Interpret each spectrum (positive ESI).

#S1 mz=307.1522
strong (>30%): 307.152 [C15H24NaO5+ precursor]
medium (5-30%): 289.142 [C15H22NaO4+ loss of H2O] 167.068 [C7H12NaO3+] 305.135 187.077 [C12H11O2+] 159.079
weak (<5%): 291.162 98.975 163.109 [C9H16NaO+] 123.044 [C7H7O2+] 181.052 [C9H9O4+] 249.112 161.098 [C11H13O+] 204.077 181.087 [C10H13O3+] 179.069 219.097 265.144
Interpretation: Ion formula probably C15H24NaO5+. This scan alone may not settle the call. Retention 3.9 min.

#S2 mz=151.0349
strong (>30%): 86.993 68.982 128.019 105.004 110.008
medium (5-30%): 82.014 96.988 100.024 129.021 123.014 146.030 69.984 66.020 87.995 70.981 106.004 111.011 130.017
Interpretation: Probably not a sample metabolite as such: magnesium adduct ion, MgC5H7N2O2+. Retention 0.2 min.

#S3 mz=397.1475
strong (>30%): 397.146 [C17H26NaO9+ precursor] 234.086
medium (5-30%): 235.093 [C11H16NaO4+] 167.070 185.042 [C6H10NaO5+] 219.065 [C10H12NaO4+]
weak (<5%): 185.080 236.100 367.138 [C16H24NaO8+ loss of CH2O] 395.165 223.100 [C12H15O4+] 251.122 170.056 153.056 [C8H9O3+] 395.228 237.098 245.064 381.172
Interpretation: Tentatively Dihydrosyringin, COc1cc(CCCO)cc(OC)c1OC1OC(CO)C(O)C(O)C1O or a related isomer (C17H26O9, [M+Na]+). Class: Organooxygen compounds. Retention 3.1 min.
Ranked candidates for C17H26O9 [M+Na]+: Dihydrosyringin, COc1cc(CCCO)cc(OC)c1OC1OC(CO)C(O)C(O)C1O, p=0.50 | something else, p=0.50

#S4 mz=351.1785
strong (>30%): 351.178 [C17H28NaO6+ precursor]
medium (5-30%): 151.039 333.169 [C17H26NaO5+ loss of H2O] 207.065 [C9H12NaO4+] 179.070 293.137 349.162
weak (<5%): 335.181 249.111 334.172 167.069 123.043 137.060 [C8H9O2+] 243.104 149.096 153.054 180.076 181.051 [C9H9O4+]
Interpretation: Ion formula probably C17H28NaO6+. The call may need more than this one scan. Retention 3.9 min.

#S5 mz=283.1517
strong (>30%): 283.152 [C13H24NaO5+ precursor]
medium (5-30%): 281.136 265.150 124.086 188.030 205.047 108.044 158.008 206.042 219.066 105.069 109.061 [C5H10NaO+] 99.044 [C5H7O2+] 125.059 121.065 [C8H9O+] 92.049
weak (<5%): 165.088 [C8H14NaO2+] 145.101 [C11H13+]
Interpretation: Ion formula probably C13H24NaO5+. This scan alone may not settle the call. Retention 3.2 min.

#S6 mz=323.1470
strong (>30%): 323.147 [C15H24NaO6+ precursor]
medium (5-30%): 305.136 [C15H22NaO5+ loss of H2O] 321.133 181.098 163.084
weak (<5%): 187.106 121.065 [C8H9O+] 193.086 307.154 167.068 [C7H12NaO3+] 145.100 151.041 [C8H7O3+] 123.045 [C7H7O2+] 109.064 321.167 135.081 [C9H11O+] 95.085 221.074
Interpretation: Ion formula probably C15H24NaO6+. This scan alone may not settle the call. Retention 3.5 min.

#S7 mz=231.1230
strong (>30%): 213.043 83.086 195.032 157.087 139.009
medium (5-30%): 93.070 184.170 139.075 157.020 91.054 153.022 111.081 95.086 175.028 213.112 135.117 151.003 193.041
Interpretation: Ion formula probably C11H19O5+. Retention 3.6 min.

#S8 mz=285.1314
strong (>30%): 285.131 [C12H22NaO6+ precursor]
medium (5-30%): 245.071 227.060
weak (<5%): 209.049 228.064 263.082 151.072 [C7H12NaO2+] 283.151 93.070 [C7H9+] 246.073 189.043 153.023 171.033 99.044 125.060 [C7H9O2+] 107.086 [C8H11+] 210.053 264.085
Interpretation: Ion formula C12H22NaO6+; adduct and structure open. Another ion of the same compound would help confirm this. Retention 4.0 min.

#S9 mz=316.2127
strong (>30%): 102.092 [C5H12NO+]
medium (5-30%): 123.117 [C9H15+] 316.212 [C16H30NO5+ precursor] 115.039 [C5H7O3+] 81.069 [C6H9+] 128.107 [C7H14NO+] 84.079 149.060 [C9H9O2+] 170.058
weak (<5%): 191.072 183.032 95.087 [C7H11+] 103.095 124.119 195.083 194.055 105.032 252.141
Interpretation: Likely formula C16H29NO5 ([M+H]+, ion C16H30NO5+). Retention 3.0 min.
Ranked candidates for C16H29NO5 [M+H]+: COC(=O)CCC(=O)OCCN1C(C)(C)CC(O)CC1(C)C, p=0.11 | CC1(C)CC(OC(=O)CCCC(=O)O)CC(C)(C)N1CCO (in silico), p=0.03 | COC(=O)CCC(=O)OC1CC(C)(C)N(CCO)C(C)(C)C1 (in silico), p=0.03 | something else, p=0.83

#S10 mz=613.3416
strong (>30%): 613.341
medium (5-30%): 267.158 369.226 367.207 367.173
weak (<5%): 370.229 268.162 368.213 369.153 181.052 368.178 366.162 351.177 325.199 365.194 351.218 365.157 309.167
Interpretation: Ion formula probably C26H54NaO14+. Another ion of the same compound would help confirm this. Retention 4.0 min.

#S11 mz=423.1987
strong (>30%): 223.094 [C10H16NaO4+]
medium (5-30%): 225.110 224.098
Interpretation: Ion formula probably C20H32NaO8+. Retention 2.0 min.

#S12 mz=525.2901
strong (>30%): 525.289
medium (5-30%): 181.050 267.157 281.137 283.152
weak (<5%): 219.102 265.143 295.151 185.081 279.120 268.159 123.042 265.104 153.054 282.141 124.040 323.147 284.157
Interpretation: [M+Na]+ of C22H46O12, probably undecaethylene glycol, OCCOCCOCCOCCOCCOCCOCCOCCOCCOCCOCCO. Another ion of the same compound would help confirm this. Retention 3.8 min.

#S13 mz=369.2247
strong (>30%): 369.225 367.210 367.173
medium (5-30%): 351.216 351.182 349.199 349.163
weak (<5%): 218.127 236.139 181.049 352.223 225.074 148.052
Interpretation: Likely formula C18H34O6 ([M+Na]+, ion C18H34NaO6+). Retention 3.9 min.

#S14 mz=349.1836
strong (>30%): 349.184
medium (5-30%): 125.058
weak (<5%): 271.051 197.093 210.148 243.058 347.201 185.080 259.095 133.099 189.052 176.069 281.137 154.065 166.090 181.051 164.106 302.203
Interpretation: Ion formula probably C14H30NaO8+. Another ion of the same compound would help confirm this. Retention 3.3 min.

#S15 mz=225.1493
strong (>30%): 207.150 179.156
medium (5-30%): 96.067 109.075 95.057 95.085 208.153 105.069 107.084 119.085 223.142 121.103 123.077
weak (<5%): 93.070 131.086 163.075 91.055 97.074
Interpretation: Ion formula probably C13H21O3+. Another ion of the same compound would help confirm this. Much of the strong signal is not assigned to this ion. Retention 3.4 min.

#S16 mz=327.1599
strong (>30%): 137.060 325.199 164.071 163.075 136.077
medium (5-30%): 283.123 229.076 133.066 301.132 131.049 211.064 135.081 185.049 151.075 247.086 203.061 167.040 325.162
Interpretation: Ion formula C20H23O4+; adduct and structure open. Much of the strong signal is not assigned to this ion. Retention 4.0 min.

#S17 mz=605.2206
strong (>30%): 605.221 [C28H38NaO13+ precursor]
medium (5-30%): 443.168 [C22H28NaO8+] 323.147 307.117
weak (<5%): 283.152 181.052 [C9H9O4+] 307.152 427.133 [C21H24NaO8+] 343.206 309.132 444.172 205.046 [C9H10NaO4+] 281.133 442.153 267.084 305.087 324.148 603.224
Interpretation: Ion formula probably C28H38NaO13+. Retention 3.5 min.
Ranked candidates for C28H38O13 [M+Na]+: Tortoside B (Manglieside E), COc1cc(C2OCC(Cc3cc(OC)c(OC4OC(CO)C(O)C(O)C4O)c(OC)c3)C2CO)cc(OC)c1O, p=0.09 | 5,5'-Dimethoxylariciresinol 4-O-glucoside, COc1cc(CC2COC(c3cc(OC)c(OC4OC(CO)C(O)C(O)C4O)c(OC)c3)C2CO)cc(OC)c1O, p=0.09 | something else, p=0.82

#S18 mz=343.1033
strong (>30%): 181.049 [C9H9O4+] 341.193
medium (5-30%): 267.156 140.046 177.092 [C11H13O2+] 225.109 123.083 137.061 [C8H9O2+] 182.055 149.096 [C10H13O+] 153.054 [C8H9O3+] 107.085 [C8H11+] 323.183 165.090 [C10H13O2+] 167.071 [C9H11O3+] 265.085 227.063 97.067 [C6H9O+]
Interpretation: Ion formula C15H19O9+; adduct and structure open. This scan alone may not settle the call. Retention 3.9 min.
Ranked candidates for C15H20O10 [M+H-H2O]+: COc1cc(C(=O)OCC2OC(O)C(O)C(O)C2O)cc(OC)c1O, p=0.25 | Benzoic acid + 1O, 2MeO, O-Hex, COc1cc(C(=O)OC2OC(CO)C(O)C(O)C2O)cc(OC)c1O, p=0.05 | something else, p=0.70

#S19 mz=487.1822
strong (>30%): 283.152
medium (5-30%): 265.142 485.198 284.155 181.085 485.238 181.050 [C9H9O4+] 209.080 127.039 281.134 [C13H22NaO5+] 289.106 [C14H18NaO5+] 140.068 484.218 219.099 [C11H16NaO3+]
weak (<5%): 195.100 [C9H16NaO3+] 290.110 139.038 249.115 [C14H17O4+]
Interpretation: Ion formula probably C20H32NaO12+. Another ion of the same compound would help confirm this. Retention 3.4 min.

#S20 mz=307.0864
strong (>30%): 124.087 [C6H10N3+ (*Nc1nc(C)cc(C)n1)] 123.079 307.086 [C13H15N4O3S+ precursor] 241.109 [C13H13N4O+ loss of H2O2S] 204.044 [C6H10N3O3S+] 184.006 [C7H6NO3S+ (*S(=O)(=O)c1ccc(NC=O)cc1)] 120.044 [C7H6NO+ (*c1ccc(NC=O)cc1)] 148.050 [C7H6N3O+] 186.033 [C6H8N3O2S+ (*S(=O)(=O)Nc1nc(C)cc(C)n1)] 136.039 [C7H6NO2+]
medium (5-30%): 93.033 [C6H5O+] 213.113 [C12H13N4+ loss of CH2O3S] 108.044 [C6H6NO+] 122.071 [C6H8N3+ (*Nc1nc(C)cc(C)n1)] 95.061 [C5H7N2+] 96.068 125.089 151.075 [C9H11O2+]
Interpretation: [M+H]+ of C13H14N4O3S, probably Cc1cc(C)nc(NS(=O)(=O)c2ccc(NC=O)cc2)n1. Class: Benzene and substituted derivatives. Retention 3.3 min.
Ranked candidates for C13H14N4O3S [M+H]+: Cc1cc(C)nc(NS(=O)(=O)c2ccc(NC=O)cc2)n1, p=0.72 | something else, p=0.28

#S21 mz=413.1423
strong (>30%): 183.100 [C8H16NaO3+] 413.141 [C17H26NaO10+ precursor]
medium (5-30%): 251.090 [C11H16NaO5+] 189.053 250.082 255.121 184.104 225.109 [C10H18NaO4+] 217.077 140.066 253.108 199.065 143.106 [C8H15O2+] 253.012
weak (<5%): 283.010 [C9H8NaO9+] 251.009 383.131 [C16H24NaO9+ loss of CH2O]
Interpretation: Ion formula probably C17H26NaO10+. The call may need more than this one scan. Retention 1.2 min.
Ranked candidates for C17H26O10 [M+Na]+: COc1cc(CC(O)CO)cc(OC)c1OC1OC(CO)C(O)C(O)C1O, p=0.11 | something else, p=0.89

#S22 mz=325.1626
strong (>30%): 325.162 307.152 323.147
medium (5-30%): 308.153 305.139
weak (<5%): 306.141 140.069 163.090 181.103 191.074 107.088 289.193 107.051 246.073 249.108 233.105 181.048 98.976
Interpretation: Ion formula probably C15H26NaO6+. This scan alone may not settle the call. Retention 3.3 min.

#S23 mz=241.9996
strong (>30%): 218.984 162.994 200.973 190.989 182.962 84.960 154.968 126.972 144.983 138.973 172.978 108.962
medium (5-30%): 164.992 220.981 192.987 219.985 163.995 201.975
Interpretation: Likely inorganic or metal-containing ion. Retention 0.2 min.

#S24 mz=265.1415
strong (>30%): 265.141 [C15H21O4+ precursor] 207.099
medium (5-30%): 159.080 [C11H11O+] 249.111 [C14H17O4+ loss of CH4] 249.145 189.090 [C12H13O2+ loss of C3H8O2] 161.096 [C11H13O+] 131.086 [C10H11+] 204.078 133.101 [C10H13+] 263.124 145.103 [C11H13+] 129.071 [C10H9+] 171.118 [C13H15+ loss of C2H6O4] 119.085 [C9H11+] 171.081 [C12H11O+ loss of C3H10O3] 121.065 [C8H9O+] 185.133 [C14H17+ loss of CH4O4]
Interpretation: Ion formula probably C15H21O4+. Retention 3.6 min.
Ranked candidates for C15H20O4 [M+H]+: 6-hydroxy-4-oxopseudoguai-2(3)-en-12,8-olide, CC1CC2OC(=O)C(C)C2C(O)C2(C)C(=O)C=CC12, p=0.15 | something else, p=0.85

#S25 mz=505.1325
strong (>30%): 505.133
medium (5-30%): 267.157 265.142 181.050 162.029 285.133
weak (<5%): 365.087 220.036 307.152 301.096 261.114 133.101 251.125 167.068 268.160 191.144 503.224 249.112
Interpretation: Ion formula probably C22H26NaO12+. Retention 3.9 min.

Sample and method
Source: Homo sapiens
Mass spectrometer: maXis
Preparation in this study: C18 reversed-phase UPLC coupled to a Bruker Daltonics maXis Impact QTOF mass spectrometer for untargeted metabolomics.
Run details: method: C18 RP-UPLC, Bruker maXis Impact
Dataset: ONR Fecal match - ONR Plasma match
Keywords: human feces, human plasma
